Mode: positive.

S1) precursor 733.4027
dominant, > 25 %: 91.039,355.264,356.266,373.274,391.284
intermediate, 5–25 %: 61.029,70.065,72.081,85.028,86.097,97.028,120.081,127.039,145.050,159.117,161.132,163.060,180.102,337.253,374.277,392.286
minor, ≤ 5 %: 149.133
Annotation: Low-mass fragments fit 161.132 C12H17+, 159.117 C12H15+, 127.039 C6H7O3+, 120.081 C8H10N+, 91.039 C3H7O3+, 86.097 C5H12N+, 85.028 C4H5O2+, 72.081 C4H10N+, 70.065 C4H8N+, 61.029 C2H5O2+. Formula: undetermined. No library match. Eluted at 3.5 min.

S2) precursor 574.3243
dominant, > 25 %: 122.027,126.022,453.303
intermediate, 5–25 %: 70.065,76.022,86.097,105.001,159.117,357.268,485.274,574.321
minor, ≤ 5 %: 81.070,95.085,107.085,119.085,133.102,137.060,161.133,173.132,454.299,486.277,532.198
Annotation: Low-mass fragments fit 159.117 C12H15+, 86.097 C5H12N+, 70.065 C4H8N+. Formula: undetermined. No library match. Eluted at 3.5 min.

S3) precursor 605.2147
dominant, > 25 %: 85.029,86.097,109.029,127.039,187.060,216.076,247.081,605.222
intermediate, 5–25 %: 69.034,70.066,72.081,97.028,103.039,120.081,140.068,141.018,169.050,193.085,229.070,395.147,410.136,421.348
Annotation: Low-mass fragments fit 127.039 C6H7O3+, 120.081 C8H10N+, 109.029 C6H5O2+, 103.039 C4H7O3+, 97.028 C5H5O2+, 86.097 C5H12N+, 85.029 C4H5O2+, 72.081 C4H10N+, 70.066 C4H8N+, 69.034 C4H5O+. Formula: undetermined. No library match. Eluted at 3.4 min.

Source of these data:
Organism: Mus musculus
Acquired on: Q Exactive
Preparation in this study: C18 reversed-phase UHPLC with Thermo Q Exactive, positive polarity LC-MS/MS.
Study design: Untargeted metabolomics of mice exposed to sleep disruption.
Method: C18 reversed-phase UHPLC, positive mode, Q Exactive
Strain: C57BL/6N
Treatment: sleep disruption (group not specified)
Data set: ONR MouseStudy
